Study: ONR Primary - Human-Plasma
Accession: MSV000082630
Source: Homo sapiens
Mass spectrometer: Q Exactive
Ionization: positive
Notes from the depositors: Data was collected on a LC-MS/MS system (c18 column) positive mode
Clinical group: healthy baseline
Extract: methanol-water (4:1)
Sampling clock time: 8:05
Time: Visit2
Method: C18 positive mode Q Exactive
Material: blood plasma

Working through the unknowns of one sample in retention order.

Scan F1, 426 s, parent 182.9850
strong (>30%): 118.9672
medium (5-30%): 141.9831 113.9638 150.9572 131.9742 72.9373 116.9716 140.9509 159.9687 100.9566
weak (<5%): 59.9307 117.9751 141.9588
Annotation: Likely inorganic or metal-containing ion. Confidence 0.80.

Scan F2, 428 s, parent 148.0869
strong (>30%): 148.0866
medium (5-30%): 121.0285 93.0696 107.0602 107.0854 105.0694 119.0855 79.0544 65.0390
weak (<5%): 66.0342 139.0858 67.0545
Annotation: Ion formula probably C8H10N3+.

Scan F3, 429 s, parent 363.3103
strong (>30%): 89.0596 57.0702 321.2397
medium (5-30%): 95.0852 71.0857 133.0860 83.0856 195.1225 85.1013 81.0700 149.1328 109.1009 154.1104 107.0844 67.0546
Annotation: [M+H]+ of C20H42O5; probably 3,6,9,12-Tetraoxatetracosan-1-ol, CCCCCCCCCCCCOCCOCCOCCOCCO or a near isomer. Confidence 0.86.
Assigned peaks: 195.1225 = C8H19O5+; 149.1328 = C11H17+; 109.1009 = C8H13+; 95.0852 = C7H11+; 85.1013 = C6H13+; 83.0856 = C6H11+; 81.0700 = C6H9+; 71.0857 = C5H11+; 67.0546 = C5H7+; 57.0702 = C4H9+
Chance of each structure for C20H42O5 [M+H]+: 3,6,9,12-Tetraoxatetracosan-1-ol, CCCCCCCCCCCCOCCOCCOCCOCCO, p=86%; none of these, p=14%

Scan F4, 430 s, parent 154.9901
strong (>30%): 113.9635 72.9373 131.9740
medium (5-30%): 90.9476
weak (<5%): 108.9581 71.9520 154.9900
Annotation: Likely inorganic or metal-containing ion. Confidence 0.80.

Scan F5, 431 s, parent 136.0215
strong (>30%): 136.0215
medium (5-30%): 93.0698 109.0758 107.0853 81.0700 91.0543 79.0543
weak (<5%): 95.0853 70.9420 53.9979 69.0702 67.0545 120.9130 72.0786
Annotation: Likely inorganic or metal-containing ion. A better scan would help confirm this. Confidence 0.78.

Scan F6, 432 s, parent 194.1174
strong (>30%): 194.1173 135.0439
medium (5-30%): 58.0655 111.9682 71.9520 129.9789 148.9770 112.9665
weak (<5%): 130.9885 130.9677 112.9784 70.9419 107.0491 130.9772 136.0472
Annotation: Tentatively (4-carboxyphenyl)methyl-trimethylazanium, C[N+](C)(C)Cc1ccc(C(=O)O)cc1 (C11H16NO2, [M]+). Confidence 0.53.
Assigned peaks: 194.1173 = C11H16NO2+ precursor; 135.0439 = C8H7O2+ (loss of C3H9N); 58.0655 = C3H8N+
Chance of each structure for C11H16NO2 [M]+: (4-carboxyphenyl)methyl-trimethylazanium, C[N+](C)(C)Cc1ccc(C(=O)O)cc1, p=53%; none of these, p=47%

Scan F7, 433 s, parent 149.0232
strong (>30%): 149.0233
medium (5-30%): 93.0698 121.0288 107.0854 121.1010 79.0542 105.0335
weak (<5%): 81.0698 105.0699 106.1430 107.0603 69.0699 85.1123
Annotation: Composition C8H5O3+; not identified further.

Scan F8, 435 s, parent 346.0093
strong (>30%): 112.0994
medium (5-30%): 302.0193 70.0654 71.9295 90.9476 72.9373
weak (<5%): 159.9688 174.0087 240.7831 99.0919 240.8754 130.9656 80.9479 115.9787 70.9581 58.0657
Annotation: Mass differences fit CO2 to 302.0193. Fragments with one fitting formula: 70.0654 C4H8N+. No confident formula. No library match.

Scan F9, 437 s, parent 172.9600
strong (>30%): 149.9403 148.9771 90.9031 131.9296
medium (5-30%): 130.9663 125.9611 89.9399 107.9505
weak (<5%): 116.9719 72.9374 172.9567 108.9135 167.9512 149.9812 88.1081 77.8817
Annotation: Likely inorganic or metal-containing ion. Confidence 0.80.

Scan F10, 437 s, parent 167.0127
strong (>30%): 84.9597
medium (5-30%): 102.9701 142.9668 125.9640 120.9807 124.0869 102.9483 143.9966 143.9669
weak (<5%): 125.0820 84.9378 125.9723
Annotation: Likely inorganic or metal-containing ion. Confidence 0.80.

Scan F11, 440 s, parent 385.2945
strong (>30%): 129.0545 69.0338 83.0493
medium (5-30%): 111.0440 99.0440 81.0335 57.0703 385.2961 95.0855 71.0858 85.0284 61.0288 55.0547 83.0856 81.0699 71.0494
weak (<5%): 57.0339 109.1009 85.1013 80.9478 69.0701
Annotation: Tentatively Span 40, CCCCCCCCCCCCCCCC(=O)OCC(O)C1OCC(O)C1O or a related isomer (C22H42O6, [M+H-H2O]+). Confidence 0.64.
Assigned peaks: 385.2961 = C22H41O5+ precursor; 129.0545 = C6H9O3+; 111.0440 = C6H7O2+; 99.0440 = C5H7O2+; 95.0855 = C7H11+; 85.0284 = C4H5O2+; 83.0856 = C6H11+; 83.0493 = C5H7O+; 81.0699 = C6H9+; 81.0335 = C5H5O+; 71.0858 = C5H11+; 71.0494 = C4H7O+; 69.0338 = C4H5O+; 61.0288 = C2H5O2+; 57.0703 = C4H9+; 57.0339 = C3H5O+; 55.0547 = C4H7+
Chance of each structure: Span 40, CCCCCCCCCCCCCCCC(=O)OCC(O)C1OCC(O)C1O as [M+H-H2O]+, p=64%; CCCCCCCCCCCCCCCC(=O)OC1COC2C(O)COC12 as [M+H]+, p=18%; none of these, p=18%

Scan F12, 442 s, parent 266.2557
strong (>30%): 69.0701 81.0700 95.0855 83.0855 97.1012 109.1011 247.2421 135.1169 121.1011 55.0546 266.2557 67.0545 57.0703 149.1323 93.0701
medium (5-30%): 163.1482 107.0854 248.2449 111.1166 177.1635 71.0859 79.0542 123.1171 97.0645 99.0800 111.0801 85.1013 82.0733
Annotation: Probably FA 18:1, C18H34O2, as [M+H-H2O]+. What was isolated is the M+1 isotope of that ion. Confidence 0.80.

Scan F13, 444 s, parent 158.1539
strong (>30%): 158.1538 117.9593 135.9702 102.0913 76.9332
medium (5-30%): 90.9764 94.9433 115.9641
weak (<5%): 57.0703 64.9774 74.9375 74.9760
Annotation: Likely formula C9H19NO ([M+H]+, ion C9H20NO+).

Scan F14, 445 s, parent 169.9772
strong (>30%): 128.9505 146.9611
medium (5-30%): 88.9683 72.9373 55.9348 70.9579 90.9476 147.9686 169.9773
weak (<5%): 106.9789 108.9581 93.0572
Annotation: Likely inorganic or metal-containing ion. Confidence 0.80.

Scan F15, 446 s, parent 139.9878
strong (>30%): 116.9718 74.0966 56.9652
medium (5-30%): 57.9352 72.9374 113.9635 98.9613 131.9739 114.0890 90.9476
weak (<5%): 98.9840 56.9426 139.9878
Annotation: Likely inorganic or metal-containing ion. Confidence 0.80.

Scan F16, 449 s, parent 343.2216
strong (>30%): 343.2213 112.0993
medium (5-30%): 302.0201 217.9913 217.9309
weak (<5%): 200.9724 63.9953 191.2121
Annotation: Likely formula C17H30N2O5 ([M+H]+, ion C17H31N2O5+). A better scan would help confirm this. Confidence 0.72.

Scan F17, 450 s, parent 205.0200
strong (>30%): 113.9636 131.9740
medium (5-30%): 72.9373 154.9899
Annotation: Likely inorganic or metal-containing ion. Confidence 0.80.

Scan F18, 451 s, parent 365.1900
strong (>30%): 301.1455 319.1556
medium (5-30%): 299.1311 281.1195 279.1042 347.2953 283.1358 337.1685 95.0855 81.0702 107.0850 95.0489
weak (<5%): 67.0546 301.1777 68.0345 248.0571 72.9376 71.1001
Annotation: Fragments with one fitting formula: 107.0850 C8H11+, 95.0855 C7H11+, 95.0489 C6H7O+, 81.0702 C6H9+. No confident formula. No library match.

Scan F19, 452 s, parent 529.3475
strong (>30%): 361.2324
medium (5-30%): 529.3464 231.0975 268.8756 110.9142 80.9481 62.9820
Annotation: Tentative formulas, best first: C27H49N2O8+, score 0.24. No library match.
